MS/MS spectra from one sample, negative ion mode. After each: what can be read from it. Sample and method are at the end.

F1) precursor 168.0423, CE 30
78.9578 100 O3P- (C4H11NO lost)
168.0425 7 precursor
Assignment: Ion C4H11NO4P-, likely [M-H]- of C4H12NO4P; structure open. A better scan would help confirm this. (p = 0.86). tR 9.5 min.
Structure candidates for C4H12NO4P [M-H]-, most likely first: Demanyl phosphate, CN(C)CCOP(=O)(O)O: 0.10; 3-aminobutan-2-yl dihydrogen phosphate, CC(N)C(C)OP(=O)(O)O: 0.05; something else: 0.85

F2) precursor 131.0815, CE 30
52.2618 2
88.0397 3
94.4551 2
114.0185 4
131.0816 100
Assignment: Tentative composition C5H11N2O2-. A better scan would help confirm this. tR 9.5 min.

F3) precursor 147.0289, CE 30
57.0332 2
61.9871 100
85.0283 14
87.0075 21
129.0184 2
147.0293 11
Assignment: Ion formula C5H7O5-; adduct and structure open. Some main peaks are unassigned, so the spectrum may be mixed. The spectrum may be mixed. tR 9.5 min.

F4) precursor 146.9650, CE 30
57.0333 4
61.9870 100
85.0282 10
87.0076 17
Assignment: No annotation. tR 9.5 min.

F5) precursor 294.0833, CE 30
88.0392 8 C3H6NO2-
104.0340 4
115.0024 4
131.0453 4
132.0292 100 C4H6NO4-
174.0405 4
186.0400 3
204.0509 13 C7H10NO6- (C3H6O3 lost)
209.0667 2
294.0826 5 precursor
Assignment: [M-H]- of C10H17NO9; best candidate, uncertain: O=C(O)CC(NCC(=O)C(O)C(O)C(O)CO)C(=O)O. Likely class: Carboxylic acids and derivatives. (p = 0.51). tR 9.5 min.
Structure candidates for C10H17NO9 [M-H]-, most likely first: O=C(O)CC(NCC(=O)C(O)C(O)C(O)CO)C(=O)O: 0.51; O=C(O)CC(NCC1(O)OC(CO)C(O)C1O)C(=O)O: 0.04; something else: 0.45

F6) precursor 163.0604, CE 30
58.9242 3
61.9871 69
70.8885 3
73.0282 4
75.0080 3
87.0441 10 C4H7O2- (C2H4O3 lost)
99.0076 11 C4H3O3- (C2H8O2 lost)
101.0232 16 C4H5O3- (C2H6O2 lost)
119.0339 93 C4H7O4- (C2H4O lost)
145.0134 19
163.0605 100 precursor
Assignment: Tentative composition C6H11O5-. (p = 0.83). tR 9.5 min.

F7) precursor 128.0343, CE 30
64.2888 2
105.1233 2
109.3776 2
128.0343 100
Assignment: Tentative composition C5H6NO3-. A better scan would help confirm this. tR 9.6 min.

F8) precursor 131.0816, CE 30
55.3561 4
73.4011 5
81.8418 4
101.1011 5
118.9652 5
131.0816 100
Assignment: Ion formula C5H11N2O2-; adduct and structure open. A better scan would help confirm this. tR 9.6 min.

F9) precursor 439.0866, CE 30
78.9577 24 O3P-
96.9684 100 H2O4P-
Assignment: Tentative composition C12H24O15P-. (p = 0.67). tR 9.7 min.

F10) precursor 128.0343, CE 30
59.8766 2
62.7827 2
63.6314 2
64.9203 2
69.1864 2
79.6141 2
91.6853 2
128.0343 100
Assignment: Tentative composition C5H6NO3-. A better scan would help confirm this. tR 9.7 min.

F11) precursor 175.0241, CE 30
59.0124 20 C2H3O2-
71.0125 29 C3H3O2-
85.0649 4
87.0076 40 C3H3O3- (C3H4O3 lost)
89.0347 4
113.0233 3
113.0597 2
115.0026 80 C4H3O4- (C2H4O2 lost)
115.0389 11
118.9655 12
146.9603 100
164.8062 3
175.0242 34 precursor
Assignment: Ion formula C6H7O6-; adduct and structure open. (p = 1.00). tR 9.7 min.

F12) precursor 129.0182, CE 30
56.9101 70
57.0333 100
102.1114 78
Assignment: Tentative composition C5H5O4-. A better scan would help confirm this. tR 9.7 min.

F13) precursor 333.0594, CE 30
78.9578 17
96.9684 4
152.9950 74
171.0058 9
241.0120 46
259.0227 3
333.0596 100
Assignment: Ranked ion formulas (unconfirmed): C10H14N4O7P- (100% of fragment height). Losses from the precursor: C6H10O5 to 171.0058, C6H12O6 to 152.9950. tR 9.7 min.

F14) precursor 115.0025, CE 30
58.9807 5
71.0126 100 C3H3O2- (CO2 lost)
79.9562 27
81.9520 26
Assignment: Ion C4H3O4-, likely [M-H]- of C4H4O4; structure open. (p = 0.86). tR 9.8 min.
Structure candidates for C4H4O4 [M-H]-, most likely first: Fumaric acid, O=C(O)C=CC(=O)O: 0.31; 2-methyl-3-oxooxirane-2-carboxylic acid, CC1(C(=O)O)OC1=O: 0.04; 3-hydroxy-4-oxobut-2-enoic acid, O=CC(O)=CC(=O)O: 0.04; something else: 0.61

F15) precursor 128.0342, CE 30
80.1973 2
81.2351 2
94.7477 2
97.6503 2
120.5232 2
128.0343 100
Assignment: Tentative composition C5H6NO3-. A better scan would help confirm this. tR 9.8 min.

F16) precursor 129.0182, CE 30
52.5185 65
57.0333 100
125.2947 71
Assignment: Tentative composition C5H5O4-. A better scan would help confirm this. tR 9.8 min.

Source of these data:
Organism: Arabidopsis thaliana
Instrument: Thermo Q Exactive HF hybrid Orbitrap
Preparation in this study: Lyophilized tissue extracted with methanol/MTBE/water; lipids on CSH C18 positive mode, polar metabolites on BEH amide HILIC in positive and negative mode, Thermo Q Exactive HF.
Method: HILIC amide, negative mode
Material: plant tissue
Title: Arabidopsis Nit1 knockout metabolomics
